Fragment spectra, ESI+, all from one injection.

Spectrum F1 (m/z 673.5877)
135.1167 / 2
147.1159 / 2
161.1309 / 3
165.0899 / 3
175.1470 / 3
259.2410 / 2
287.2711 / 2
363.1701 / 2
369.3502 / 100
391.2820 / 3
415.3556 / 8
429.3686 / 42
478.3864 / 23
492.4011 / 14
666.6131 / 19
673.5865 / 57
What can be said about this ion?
Candidate ion formulas, none certain: C42H77N2O4+ (score 0.13, explains 81%). Retention time: 11.1 min.

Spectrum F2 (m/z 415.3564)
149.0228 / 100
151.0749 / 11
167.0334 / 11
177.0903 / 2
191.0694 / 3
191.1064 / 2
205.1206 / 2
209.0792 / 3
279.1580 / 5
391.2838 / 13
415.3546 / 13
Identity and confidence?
Composition C28H47O2+; not identified further. This scan alone may not settle the call. Much of the strong signal is not assigned to this ion. Retention time: 11.1 min.

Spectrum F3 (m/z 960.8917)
102.1282 / 17
578.5172 / 3
580.5241 / 2
880.8095 / 11 "C58H106NO4+ (loss of C3H12O2)"
946.8729 / 100 "C60H116NO6+ (loss of CH2)"
960.8890 / 57 "C61H118NO6+ precursor"
Annotation?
Ion formula probably C61H118NO6+. Retention time: 10.7 min.

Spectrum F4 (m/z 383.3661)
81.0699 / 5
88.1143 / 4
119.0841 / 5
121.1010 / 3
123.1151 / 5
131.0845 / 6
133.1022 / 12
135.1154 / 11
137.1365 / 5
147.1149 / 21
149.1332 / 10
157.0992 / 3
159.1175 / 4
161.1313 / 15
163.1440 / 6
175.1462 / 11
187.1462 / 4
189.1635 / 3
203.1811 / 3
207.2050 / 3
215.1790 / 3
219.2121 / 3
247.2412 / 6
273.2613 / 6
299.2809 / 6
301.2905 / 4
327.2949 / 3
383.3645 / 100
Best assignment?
Composition C28H47+; not identified further. Retention time: 11.2 min.

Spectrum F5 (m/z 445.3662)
123.1131 / 7
131.0862 / 5
135.1142 / 6
139.0752 / 39 "C8H11O2+"
149.1325 / 5 "C11H17+"
151.0741 / 15 "C9H11O2+"
163.1459 / 6
165.0533 / 6 "C9H9O3+"
165.0892 / 21
167.0691 / 24 "C9H11O3+"
175.1127 / 5
181.0874 / 7
193.0839 / 11
193.1203 / 6
203.1327 / 5
205.1241 / 5
207.1032 / 7
217.1219 / 5 "C14H17O2+"
231.1357 / 7
289.2850 / 6
307.3000 / 17 "C21H39O+ (loss of C8H10O2)"
315.2474 / 6
345.2810 / 6
399.3619 / 7 "C28H47O+ (loss of CH2O2)"
417.3699 / 6 "C28H49O2+ (loss of CO)"
427.3568 / 31 "C29H47O2+ (loss of H2O)"
431.3573 / 82
445.3678 / 100 "C29H49O3+ precursor"
Annotation?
Ion formula probably C29H49O3+. Retention time: 11.2 min.

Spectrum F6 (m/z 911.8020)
577.5159 / 7
579.5287 / 10 "C35H72NaO4+"
605.5462 / 78
607.5625 / 46
633.5765 / 16 "C39H78NaO4+"
880.8284 / 13
906.8433 / 100
911.7991 / 59 "C57H108NaO6+ precursor"
Best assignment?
Composition C57H108NaO6+; not identified further. Another ion of the same compound would help confirm this. Retention time: 11.1 min.

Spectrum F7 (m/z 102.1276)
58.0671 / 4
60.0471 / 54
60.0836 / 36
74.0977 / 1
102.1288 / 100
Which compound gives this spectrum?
Ion formula probably C6H16N+. May be an in-source fragment. Retention time: 11.1 min.

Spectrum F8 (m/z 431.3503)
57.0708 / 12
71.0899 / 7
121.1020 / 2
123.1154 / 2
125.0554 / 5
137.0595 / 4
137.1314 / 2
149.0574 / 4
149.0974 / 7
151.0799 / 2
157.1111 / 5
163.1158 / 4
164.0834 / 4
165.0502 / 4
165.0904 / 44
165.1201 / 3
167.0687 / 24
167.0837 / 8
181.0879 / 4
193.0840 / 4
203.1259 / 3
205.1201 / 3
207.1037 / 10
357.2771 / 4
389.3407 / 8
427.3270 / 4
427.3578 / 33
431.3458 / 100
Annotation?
Mass differences fit C2H2O to 389.3407. Low-mass fragments fit 137.1314 C10H17+. Retention time: 11.2 min.

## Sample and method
Run details: run type: pooled QC
Study: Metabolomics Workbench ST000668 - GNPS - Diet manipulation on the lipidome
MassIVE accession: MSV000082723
